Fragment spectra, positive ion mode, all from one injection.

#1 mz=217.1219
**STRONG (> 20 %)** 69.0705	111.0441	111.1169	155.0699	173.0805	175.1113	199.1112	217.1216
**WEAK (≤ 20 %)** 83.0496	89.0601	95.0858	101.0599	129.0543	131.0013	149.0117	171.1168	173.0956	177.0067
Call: Small ions: 173.0956 C12H13O+, 171.1168 C13H15+, 111.1169 C8H15+, 111.0441 C6H7O2+, 101.0599 C5H9O2+, 95.0858 C7H11+, 89.0601 C4H9O2+. Elutes at 40.8 min.

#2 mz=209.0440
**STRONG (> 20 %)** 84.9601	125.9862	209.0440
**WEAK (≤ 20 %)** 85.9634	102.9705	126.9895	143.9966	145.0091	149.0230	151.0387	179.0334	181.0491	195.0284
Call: Reads as inorganic or metal-containing ion. Confidence 0.80. Elutes at 40.8 min.

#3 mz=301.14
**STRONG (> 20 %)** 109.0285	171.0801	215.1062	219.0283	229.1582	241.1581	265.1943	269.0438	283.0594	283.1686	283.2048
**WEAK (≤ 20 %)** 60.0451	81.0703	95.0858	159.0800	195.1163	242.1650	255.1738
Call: Small ions: 109.0285 C6H5O2+, 95.0858 C7H11+. Elutes at 40.8 min.

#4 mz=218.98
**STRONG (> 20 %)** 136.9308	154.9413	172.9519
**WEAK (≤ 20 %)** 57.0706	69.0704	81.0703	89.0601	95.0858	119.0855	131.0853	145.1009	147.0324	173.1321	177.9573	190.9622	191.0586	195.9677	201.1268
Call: No annotation. Elutes at 40.8 min.

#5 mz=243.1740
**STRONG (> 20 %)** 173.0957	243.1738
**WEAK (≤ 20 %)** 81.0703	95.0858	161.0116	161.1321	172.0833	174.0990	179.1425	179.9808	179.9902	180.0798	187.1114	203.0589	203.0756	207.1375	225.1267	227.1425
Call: Small ions: 161.1321 C12H17+, 95.0858 C7H11+. Elutes at 40.8 min.

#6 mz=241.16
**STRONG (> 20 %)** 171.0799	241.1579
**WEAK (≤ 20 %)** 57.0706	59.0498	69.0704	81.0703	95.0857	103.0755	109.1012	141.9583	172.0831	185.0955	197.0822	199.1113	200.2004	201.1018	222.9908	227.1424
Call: Small ions: 109.1012 C8H13+, 95.0857 C7H11+. Elutes at 40.8 min.

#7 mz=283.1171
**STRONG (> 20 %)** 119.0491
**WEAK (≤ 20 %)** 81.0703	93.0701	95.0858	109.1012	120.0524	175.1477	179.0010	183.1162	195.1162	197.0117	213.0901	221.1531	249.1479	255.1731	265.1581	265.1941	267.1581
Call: Small ions: 109.1012 C8H13+, 95.0858 C7H11+, 93.0701 C7H9+. Elutes at 40.9 min.

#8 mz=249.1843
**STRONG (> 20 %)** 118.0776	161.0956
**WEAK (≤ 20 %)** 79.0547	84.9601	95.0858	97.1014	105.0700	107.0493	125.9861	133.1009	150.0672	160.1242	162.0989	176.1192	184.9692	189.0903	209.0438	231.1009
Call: Small ions: 133.1009 C10H13+, 107.0493 C7H7O+, 105.0700 C8H9+, 97.1014 C7H13+, 95.0858 C7H11+. Elutes at 40.9 min.

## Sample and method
Source: Aspergillus wentii
Mass spectrometer: Q Exactive
Project: FAC-MS A terreus
Accession: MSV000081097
